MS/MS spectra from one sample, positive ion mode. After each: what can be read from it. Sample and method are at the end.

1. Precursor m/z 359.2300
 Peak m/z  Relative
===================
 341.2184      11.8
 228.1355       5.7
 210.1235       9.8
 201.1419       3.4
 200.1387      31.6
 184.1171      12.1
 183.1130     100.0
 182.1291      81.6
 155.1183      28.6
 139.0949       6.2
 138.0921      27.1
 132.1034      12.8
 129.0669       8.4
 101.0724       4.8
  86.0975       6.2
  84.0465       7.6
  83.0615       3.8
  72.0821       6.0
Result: [M+H]+ of C16H30N4O5; a weak lead is Gln-Val-Leu, CC(C)CC(NC(=O)C(NC(=O)C(N)CCC(N)=O)C(C)C)C(=O)O or something close to it. Class: Carboxylic acids and derivatives. RT = 2.2 min.
Chance of each structure for C16H30N4O5 [M+H]+: Gln-Val-Leu, CC(C)CC(NC(=O)C(NC(=O)C(N)CCC(N)=O)C(C)C)C(=O)O: 0.37; Gln-Val-Ile, CCC(C)C(NC(=O)C(NC(=O)C(N)CCC(N)=O)C(C)C)C(=O)O: 0.11; something else: 0.52
Peaks: 341.2184 C16H29N4O4+ (H2O lost); 228.1355 C10H18N3O3+ (C6H13NO2 lost); 210.1235 C10H16N3O2+ (C6H15NO3 lost); 183.1130 C9H15N2O2+ (C7H16N2O3 lost); 182.1291 C9H16N3O+ (C7H15NO4 lost); 155.1183 C8H15N2O+; 138.0921 C8H12NO+; 132.1034 C6H14NO2+; 129.0669 C5H9N2O2+; 101.0724 C4H9N2O+; 86.0975 C5H12N+; 72.0821 C4H10N+

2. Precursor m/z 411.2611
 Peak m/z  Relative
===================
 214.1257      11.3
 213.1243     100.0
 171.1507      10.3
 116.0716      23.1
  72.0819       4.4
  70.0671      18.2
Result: [M+H]+ of C20H34N4O5; probably CC(C)C(N)C(=O)NC(C(=O)N1CCCC1C(=O)N1CCCC1C(=O)O)C(C)C or a near isomer. Class: Polypeptides. RT = 2.3 min.
Chance of each structure for C20H34N4O5 [M+H]+: CC(C)C(N)C(=O)NC(C(=O)N1CCCC1C(=O)N1CCCC1C(=O)O)C(C)C: 0.76; something else: 0.24
Peaks: 213.1243 C10H17N2O3+ (C10H18N2O2 lost); 171.1507 C9H19N2O+; 116.0716 C5H10NO2+; 72.0819 C4H10N+

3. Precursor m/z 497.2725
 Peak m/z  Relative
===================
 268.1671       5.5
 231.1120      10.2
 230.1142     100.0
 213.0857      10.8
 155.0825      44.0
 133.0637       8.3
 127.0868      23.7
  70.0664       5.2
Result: [M+H]+ of C22H36N6O7; a weak lead is CCC(C)C(NC(=O)C1CCCN1C(=O)CN)C(=O)N1CCCC1C(=O)NC(CC(N)=O)C(=O)O or something close to it. RT = 2.3 min.
Chance of each structure for C22H36N6O7 [M+H]+: CCC(C)C(NC(=O)C1CCCN1C(=O)CN)C(=O)N1CCCC1C(=O)NC(CC(N)=O)C(=O)O: 0.20; CC(C)CC(NC(=O)C1CCCN1C(=O)CN)C(=O)N1CCCC1C(=O)NC(CC(N)=O)C(=O)O (in silico): 0.06; something else: 0.74
Peaks: 268.1671 C13H22N3O3+; 230.1142 C9H16N3O4+; 155.0825 C7H11N2O2+; 127.0868 C6H11N2O+; 70.0664 C4H8N+

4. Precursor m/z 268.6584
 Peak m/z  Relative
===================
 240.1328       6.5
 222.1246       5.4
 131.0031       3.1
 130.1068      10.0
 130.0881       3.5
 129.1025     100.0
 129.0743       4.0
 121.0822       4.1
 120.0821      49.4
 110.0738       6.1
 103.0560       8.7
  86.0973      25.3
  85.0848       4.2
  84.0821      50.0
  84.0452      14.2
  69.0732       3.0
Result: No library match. No confident formula. RT = 2.3 min

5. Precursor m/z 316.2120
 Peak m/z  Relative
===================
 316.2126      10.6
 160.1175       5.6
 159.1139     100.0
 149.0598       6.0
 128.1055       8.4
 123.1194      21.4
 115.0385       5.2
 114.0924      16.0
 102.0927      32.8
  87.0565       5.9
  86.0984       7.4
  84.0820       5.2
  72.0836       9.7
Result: Ion formula C16H30NO5+; adduct and structure open. A better scan would help confirm this. Some main peaks are unassigned, so the spectrum may be mixed. RT = 2.4 min

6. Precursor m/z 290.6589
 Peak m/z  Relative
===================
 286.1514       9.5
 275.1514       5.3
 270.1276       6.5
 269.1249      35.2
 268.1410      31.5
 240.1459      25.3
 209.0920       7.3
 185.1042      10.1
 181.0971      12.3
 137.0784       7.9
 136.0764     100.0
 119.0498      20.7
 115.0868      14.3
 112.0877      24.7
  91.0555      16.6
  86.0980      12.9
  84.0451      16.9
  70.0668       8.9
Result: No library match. No confident formula. Low-mass fragments fit 84.0451 C4H6NO+. RT = 2.5 min

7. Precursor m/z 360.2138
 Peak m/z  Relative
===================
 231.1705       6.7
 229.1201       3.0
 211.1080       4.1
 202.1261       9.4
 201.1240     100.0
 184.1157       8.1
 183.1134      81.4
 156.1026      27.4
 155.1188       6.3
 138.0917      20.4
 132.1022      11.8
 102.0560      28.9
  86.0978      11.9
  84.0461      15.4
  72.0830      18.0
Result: [M+H]+ of C16H29N3O6; a weak lead is Glu-Val-Leu, CC(C)CC(NC(=O)C(NC(=O)C(N)CCC(=O)O)C(C)C)C(=O)O or something close to it. RT = 2.5 min.
Chance of each structure for C16H29N3O6 [M+H]+: Glu-Val-Leu, CC(C)CC(NC(=O)C(NC(=O)C(N)CCC(=O)O)C(C)C)C(=O)O: 0.32; Glu-Val-Ile, CCC(C)C(NC(=O)C(NC(=O)C(N)CCC(=O)O)C(C)C)C(=O)O: 0.11; something else: 0.57
Peaks: 231.1705 C11H23N2O3+ (C5H7NO3 lost); 211.1080 C10H15N2O3+ (C6H15NO3 lost); 201.1240 C9H17N2O3+ (C7H13NO3 lost); 183.1134 C9H15N2O2+ (C7H15NO4 lost); 156.1026 C8H14NO2+; 155.1188 C8H15N2O+; 138.0917 C8H12NO+; 132.1022 C6H14NO2+; 102.0560 C4H8NO2+; 86.0978 C5H12N+

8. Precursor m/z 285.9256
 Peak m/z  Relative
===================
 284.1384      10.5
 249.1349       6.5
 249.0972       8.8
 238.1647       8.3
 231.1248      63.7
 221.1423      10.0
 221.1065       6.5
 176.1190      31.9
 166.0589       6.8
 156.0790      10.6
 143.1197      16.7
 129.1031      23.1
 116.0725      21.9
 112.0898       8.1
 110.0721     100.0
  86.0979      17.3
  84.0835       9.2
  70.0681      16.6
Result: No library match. No confident formula. RT = 2.5 min

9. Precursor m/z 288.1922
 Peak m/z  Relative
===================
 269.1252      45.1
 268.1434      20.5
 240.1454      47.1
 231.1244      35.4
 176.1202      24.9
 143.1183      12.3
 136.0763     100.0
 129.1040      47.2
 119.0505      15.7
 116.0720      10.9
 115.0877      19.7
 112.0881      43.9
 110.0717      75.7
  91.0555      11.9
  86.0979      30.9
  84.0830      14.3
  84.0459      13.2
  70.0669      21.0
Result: Ion C13H26N3O4+, likely [M+H]+ of C13H25N3O4; structure open. A better scan would help confirm this. RT = 2.6 min.
Chance of each structure for C13H25N3O4 [M+H]+: Gly-Ile-Val, CCC(C)C(NC(=O)CN)C(=O)NC(C(=O)O)C(C)C: 0.06; Gly-Val-Ile, CCC(C)C(NC(=O)C(NC(=O)CN)C(C)C)C(=O)O: 0.05; something else: 0.89
Peaks: 143.1183 C7H15N2O+ (C6H11NO3 lost); 136.0763 C8H10NO+ (C5H16N2O3 lost); 119.0505 C8H7O+ (C5H19N3O3 lost); 116.0720 C5H10NO2+ (C8H16N2O2 lost); 115.0877 C5H11N2O+ (C8H15NO3 lost); 112.0881 C5H10N3+ (C8H16O4 lost); 110.0717 C5H8N3+ (C8H18O4 lost); 91.0555 C7H7+ (C6H19N3O4 lost); 86.0979 C5H12N+

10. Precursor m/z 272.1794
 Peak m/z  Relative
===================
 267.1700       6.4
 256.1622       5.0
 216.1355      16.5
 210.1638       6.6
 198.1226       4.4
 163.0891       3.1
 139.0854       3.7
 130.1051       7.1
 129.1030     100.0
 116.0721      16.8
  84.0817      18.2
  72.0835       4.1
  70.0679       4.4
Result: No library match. No confident formula. Low-mass fragments fit 84.0817 C5H10N+. RT = 2.6 min

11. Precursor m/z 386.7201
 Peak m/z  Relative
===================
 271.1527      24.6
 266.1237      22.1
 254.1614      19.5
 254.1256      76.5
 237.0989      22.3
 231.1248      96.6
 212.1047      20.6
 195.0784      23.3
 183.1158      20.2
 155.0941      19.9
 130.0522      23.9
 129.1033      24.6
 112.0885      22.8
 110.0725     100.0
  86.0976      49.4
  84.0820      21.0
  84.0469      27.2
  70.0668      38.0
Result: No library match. No confident formula. Low-mass fragments fit 86.0976 C5H12N+, 84.0820 C5H10N+. RT = 2.8 min

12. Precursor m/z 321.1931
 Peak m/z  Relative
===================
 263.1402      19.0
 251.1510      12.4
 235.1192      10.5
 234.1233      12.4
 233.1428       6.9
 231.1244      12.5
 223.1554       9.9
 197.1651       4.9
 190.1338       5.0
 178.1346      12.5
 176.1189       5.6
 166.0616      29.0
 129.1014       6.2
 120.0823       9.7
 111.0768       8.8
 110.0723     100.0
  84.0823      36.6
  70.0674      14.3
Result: Ion C16H25N4O3+, likely [M+H]+ of C16H24N4O3; structure open. A better scan would help confirm this. RT = 2.8 min.
Chance of each structure for C16H24N4O3 [M+H]+: CN=C(N)NCCCCNC(=O)C=Cc1ccc(O)c(OC)c1 (in silico): 0.16; something else: 0.84
Peaks: 263.1402 C14H19N2O3+ (C2H6N2 lost); 251.1510 C12H19N4O2+ (C4H6O lost); 235.1192 C11H15N4O2+ (C5H10O lost); 234.1233 C12H16N3O2+ (C4H9NO lost); 231.1244 C12H15N4O+ (C4H10O2 lost); 223.1554 C11H19N4O+ (C5H6O2 lost); 197.1651 C11H21N2O+ (C5H4N2O2 lost); 190.1338 C11H16N3+ (C5H9NO3 lost); 178.1346 C10H16N3+ (C6H9NO3 lost); 176.1189 C10H14N3+ (C6H11NO3 lost); 166.0616 C7H8N3O2+ (C9H17NO lost); 120.0823 C8H10N+; 110.0723 C5H8N3+

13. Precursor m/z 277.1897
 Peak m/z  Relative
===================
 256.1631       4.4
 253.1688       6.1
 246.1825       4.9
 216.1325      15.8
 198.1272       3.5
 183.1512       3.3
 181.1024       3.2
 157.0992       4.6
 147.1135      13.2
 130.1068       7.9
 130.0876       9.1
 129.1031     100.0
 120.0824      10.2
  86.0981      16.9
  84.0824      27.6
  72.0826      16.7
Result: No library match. Formula candidates: C16H25N2O2+ 0.10. Low-mass fragments fit 130.0876 C6H12NO2+. RT = 2.8 min

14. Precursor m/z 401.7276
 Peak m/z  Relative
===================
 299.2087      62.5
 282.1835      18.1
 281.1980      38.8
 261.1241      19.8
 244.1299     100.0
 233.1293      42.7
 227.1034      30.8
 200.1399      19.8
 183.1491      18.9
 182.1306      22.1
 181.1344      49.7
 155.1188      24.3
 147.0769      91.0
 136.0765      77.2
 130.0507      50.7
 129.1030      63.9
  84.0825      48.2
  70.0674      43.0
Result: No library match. No confident formula. Low-mass fragments fit 147.0769 C5H11N2O3+, 130.0507 C5H8NO3+. RT = 2.8 min

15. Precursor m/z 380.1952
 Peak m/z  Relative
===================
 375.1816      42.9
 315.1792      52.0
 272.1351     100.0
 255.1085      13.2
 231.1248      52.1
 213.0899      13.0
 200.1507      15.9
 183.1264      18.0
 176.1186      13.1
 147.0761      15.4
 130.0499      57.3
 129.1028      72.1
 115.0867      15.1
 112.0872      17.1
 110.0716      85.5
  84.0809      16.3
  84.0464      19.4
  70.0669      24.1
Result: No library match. No confident formula. Low-mass fragments fit 147.0761 C5H11N2O3+, 130.0499 C5H8NO3+, 115.0867 C5H11N2O+, 84.0809 C5H10N+. RT = 2.8 min

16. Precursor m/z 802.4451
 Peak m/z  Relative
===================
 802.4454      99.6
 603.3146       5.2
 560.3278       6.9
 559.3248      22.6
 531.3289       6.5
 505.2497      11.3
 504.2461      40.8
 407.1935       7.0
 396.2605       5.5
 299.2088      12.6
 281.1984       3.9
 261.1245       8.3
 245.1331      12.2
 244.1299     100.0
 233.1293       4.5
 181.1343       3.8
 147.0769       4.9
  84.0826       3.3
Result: [M+H]+ of C38H59N9O10; a weak lead is CC(NC(=O)C(N)CCCCN)C(=O)NC(C(=O)N1CCCC1C(=O)NC(Cc1ccc(O)cc1)C(=O)N1CCCC1C(=O)NC(CCC(N)=O)C(=O)O)C(C)C or something close to it. Class: Carboxylic acids and derivatives. RT = 2.8 min.
Chance of each structure for C38H59N9O10 [M+H]+: CC(NC(=O)C(N)CCCCN)C(=O)NC(C(=O)N1CCCC1C(=O)NC(Cc1ccc(O)cc1)C(=O)N1CCCC1C(=O)NC(CCC(N)=O)C(=O)O)C(C)C: 0.52; CC(N)C(=O)NC(CCCCN)C(=O)NC(C(=O)N1CCCC1C(=O)NC(Cc1ccc(O)cc1)C(=O)N1CCCC1C(=O)NC(CCC(N)=O)C(=O)O)C(C)C (in silico): 0.04; something else: 0.44
Peaks: 802.4454 C38H60N9O10+ precursor; 299.2088 C14H27N4O3+; 261.1245 C14H17N2O3+; 244.1299 C10H18N3O4+; 233.1293 C13H17N2O2+; 147.0769 C5H11N2O3+

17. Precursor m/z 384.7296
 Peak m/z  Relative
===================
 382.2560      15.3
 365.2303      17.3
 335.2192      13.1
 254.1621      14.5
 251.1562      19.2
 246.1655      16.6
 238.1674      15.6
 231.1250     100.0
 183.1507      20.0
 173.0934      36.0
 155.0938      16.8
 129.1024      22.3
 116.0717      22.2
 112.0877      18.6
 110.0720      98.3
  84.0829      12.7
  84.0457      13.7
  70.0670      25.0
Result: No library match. No confident formula. Low-mass fragments fit 116.0717 C5H10NO2+, 84.0457 C4H6NO+. RT = 2.8 min

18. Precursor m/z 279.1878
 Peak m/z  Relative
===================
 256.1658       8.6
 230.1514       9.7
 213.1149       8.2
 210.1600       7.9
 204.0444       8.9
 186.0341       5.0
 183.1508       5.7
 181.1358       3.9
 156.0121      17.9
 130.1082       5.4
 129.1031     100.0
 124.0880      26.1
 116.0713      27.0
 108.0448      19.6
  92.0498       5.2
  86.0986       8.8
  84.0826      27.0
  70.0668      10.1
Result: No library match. No confident formula. Low-mass fragments fit 92.0498 C6H6N+. RT = 2.9 min

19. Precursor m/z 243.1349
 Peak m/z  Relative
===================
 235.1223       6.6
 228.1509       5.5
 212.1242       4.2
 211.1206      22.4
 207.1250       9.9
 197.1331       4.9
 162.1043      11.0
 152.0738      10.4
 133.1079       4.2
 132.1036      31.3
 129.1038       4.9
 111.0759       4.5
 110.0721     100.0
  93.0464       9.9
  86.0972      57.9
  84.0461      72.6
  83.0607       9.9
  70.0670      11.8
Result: Ion C11H19N2O4+, likely [M+H]+ of C11H18N2O4; structure open. Class: Carboxylic acids and derivatives. A better scan would help confirm this. RT = 2.9 min.
Chance of each structure for C11H18N2O4 [M+H]+: Pyroglutamylleucine, CC(C)CC(NC(=O)C1CCC(=O)N1)C(=O)O: 0.19; something else: 0.81
Peaks: 132.1036 C6H14NO2+ (C5H5NO2 lost); 86.0972 C5H12N+ (C6H7NO4 lost); 83.0607 C4H7N2+ (C7H12O4 lost)

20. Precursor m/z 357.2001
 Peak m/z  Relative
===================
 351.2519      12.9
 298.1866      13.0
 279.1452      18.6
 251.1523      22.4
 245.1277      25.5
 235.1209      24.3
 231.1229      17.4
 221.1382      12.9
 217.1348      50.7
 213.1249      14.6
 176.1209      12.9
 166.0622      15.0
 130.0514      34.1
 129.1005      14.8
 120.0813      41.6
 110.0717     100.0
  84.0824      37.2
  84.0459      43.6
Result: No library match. No confident formula. Low-mass fragments fit 130.0514 C5H8NO3+, 120.0813 C8H10N+. RT = 2.9 min

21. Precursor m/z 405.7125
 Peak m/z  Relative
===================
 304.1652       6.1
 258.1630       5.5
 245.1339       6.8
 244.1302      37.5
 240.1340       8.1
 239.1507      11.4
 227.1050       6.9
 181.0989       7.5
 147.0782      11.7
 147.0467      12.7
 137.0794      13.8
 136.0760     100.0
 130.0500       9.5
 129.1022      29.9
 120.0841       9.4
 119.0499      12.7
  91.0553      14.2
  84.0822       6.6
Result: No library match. No confident formula. Low-mass fragments fit 130.0500 C5H8NO3+, 91.0553 C7H7+, 84.0822 C5H10N+. RT = 2.9 min

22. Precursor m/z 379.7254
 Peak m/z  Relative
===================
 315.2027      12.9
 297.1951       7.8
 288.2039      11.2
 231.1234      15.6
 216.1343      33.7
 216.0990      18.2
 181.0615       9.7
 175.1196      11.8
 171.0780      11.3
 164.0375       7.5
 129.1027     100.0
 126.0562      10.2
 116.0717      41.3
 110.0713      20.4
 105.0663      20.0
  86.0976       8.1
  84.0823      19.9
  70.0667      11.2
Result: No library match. No confident formula. Low-mass fragments fit 126.0562 C6H8NO2+, 116.0717 C5H10NO2+, 110.0713 C5H8N3+, 86.0976 C5H12N+. RT = 2.9 min

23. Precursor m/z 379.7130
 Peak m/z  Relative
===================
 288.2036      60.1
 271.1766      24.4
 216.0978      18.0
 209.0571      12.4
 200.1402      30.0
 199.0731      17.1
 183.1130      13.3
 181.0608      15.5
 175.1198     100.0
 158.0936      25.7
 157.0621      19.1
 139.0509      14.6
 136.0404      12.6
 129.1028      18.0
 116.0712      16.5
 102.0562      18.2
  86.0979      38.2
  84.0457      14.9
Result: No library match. No confident formula. Low-mass fragments fit 116.0712 C5H10NO2+, 102.0562 C4H8NO2+, 86.0979 C5H12N+, 84.0457 C4H6NO+. RT = 3.0 min

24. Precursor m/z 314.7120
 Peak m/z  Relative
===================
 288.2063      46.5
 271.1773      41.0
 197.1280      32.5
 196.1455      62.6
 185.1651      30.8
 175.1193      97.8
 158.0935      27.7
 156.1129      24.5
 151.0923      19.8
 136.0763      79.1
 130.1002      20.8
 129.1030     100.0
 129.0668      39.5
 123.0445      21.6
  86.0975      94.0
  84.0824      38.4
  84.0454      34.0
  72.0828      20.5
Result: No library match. No confident formula. Low-mass fragments fit 86.0975 C5H12N+, 84.0454 C4H6NO+. RT = 3.0 min

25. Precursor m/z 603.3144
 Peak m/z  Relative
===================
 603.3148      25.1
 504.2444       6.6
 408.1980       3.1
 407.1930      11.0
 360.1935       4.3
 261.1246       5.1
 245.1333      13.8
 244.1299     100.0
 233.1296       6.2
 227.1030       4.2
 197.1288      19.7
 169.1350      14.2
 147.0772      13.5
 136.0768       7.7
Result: [M+H]+ of C29H42N6O8; probably CC(C)C(N)C(=O)N1CCCC1C(=O)NC(Cc1ccc(O)cc1)C(=O)N1CCCC1C(=O)NC(CCC(N)=O)C(=O)O or a near isomer. RT = 3.0 min.
Chance of each structure for C29H42N6O8 [M+H]+: CC(C)C(N)C(=O)N1CCCC1C(=O)NC(Cc1ccc(O)cc1)C(=O)N1CCCC1C(=O)NC(CCC(N)=O)C(=O)O: 0.78; something else: 0.22
Peaks: 603.3148 C29H43N6O8+ precursor; 504.2444 C24H34N5O7+ (C5H9NO lost); 360.1935 C19H26N3O4+; 261.1246 C14H17N2O3+; 244.1299 C10H18N3O4+; 233.1296 C13H17N2O2+; 227.1030 C10H15N2O4+; 197.1288 C10H17N2O2+; 169.1350 C9H17N2O+; 147.0772 C5H11N2O3+; 136.0768 C8H10NO+

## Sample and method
Source given for the study: food metagenome
MS platform: maXis
Extract: ethanol-water
Material: food
Method: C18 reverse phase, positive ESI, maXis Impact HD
Title: GFOP - Food - Plate1-26;28
